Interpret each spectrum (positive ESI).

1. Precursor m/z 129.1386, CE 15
127.118	74
112.113	100	C7H14N+ (NH3 lost)
Interpretation: Tentative composition C7H17N2+. This scan alone may not settle the call. Estimated probability 0.86. Retention 1.0 min.

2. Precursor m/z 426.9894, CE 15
348.072	4
347.030	7
347.019	8
249.051	10
200.932	23
159.027	5	C4H8NaO5+
137.063	7
136.061	100	C4H10NO4+
120.965	6
119.009	5	C2H3N2O4+
Interpretation: Tentatively Uridine 5'-diphosphate, O=c1ccn(C2OC(COP(=O)(O)OP(=O)(O)O)C(O)C2O)c(=O)[nH]1 (C9H14N2O12P2, [M+Na]+). This scan alone may not settle the call. Estimated probability 0.54. Retention 1.5 min.
Ranked candidates for C9H14N2O12P2 [M+Na]+: Uridine 5'-diphosphate, O=c1ccn(C2OC(COP(=O)(O)OP(=O)(O)O)C(O)C2O)c(=O)[nH]1 0.54; other 0.46

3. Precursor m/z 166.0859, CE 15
121.084	11
120.081	100	C8H10N+ (CH2O2 lost)
104.056	4
103.055	41	C8H7+ (CH5NO2 lost)
Interpretation: [M+H]+ of C9H11NO2; probably Phenylalanine, NC(Cc1ccccc1)C(=O)O or a near isomer. Estimated probability 0.73. Retention 1.4 min.
Ranked candidates for C9H11NO2 [M+H]+: Phenylalanine, NC(Cc1ccccc1)C(=O)O 0.46; other 0.54

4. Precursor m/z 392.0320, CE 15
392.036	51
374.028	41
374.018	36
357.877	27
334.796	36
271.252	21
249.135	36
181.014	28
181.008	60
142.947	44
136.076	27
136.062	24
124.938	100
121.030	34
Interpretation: Small ions: 136.076 C8H10NO+. Possible markers: 136.076 (tyrosine immonium). Retention 1.3 min.

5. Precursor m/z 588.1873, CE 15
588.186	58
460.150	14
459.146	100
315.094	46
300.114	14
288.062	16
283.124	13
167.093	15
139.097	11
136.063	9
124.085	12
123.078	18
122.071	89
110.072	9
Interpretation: Mass differences fit C5H7NO3 to 459.146. Small ions: 139.097 C6H11N4+, 122.071 C6H8N3+. Retention 1.1 min.

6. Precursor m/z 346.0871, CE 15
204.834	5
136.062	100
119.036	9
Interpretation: Reads as multiply charged ion. This ion alone may not settle the call. Estimated probability 0.90. Retention 2.4 min.

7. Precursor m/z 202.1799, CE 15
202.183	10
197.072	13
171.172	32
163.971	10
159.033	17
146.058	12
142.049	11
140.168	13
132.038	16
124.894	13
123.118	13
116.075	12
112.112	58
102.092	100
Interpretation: Tentative composition C11H24NO2+. Retention 1.6 min.

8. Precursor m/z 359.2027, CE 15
359.204	100	C14H27N6O5+ precursor
184.109	9	C8H14N3O2+
175.117	27
166.094	11
158.095	33
158.090	33
136.063	6	C7H8N2O+•
133.096	10
131.003	6
116.071	29	C5H10NO2+
115.086	16	C5H11N2O+
114.065	24
112.086	13
110.977	7
Interpretation: Ion C14H27N6O5+, likely [M+H]+ of C14H26N6O5; structure open. This scan alone may not settle the call. Estimated probability 0.85. Retention 2.1 min.

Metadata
Instrument: Waters SYNAPT G2-S
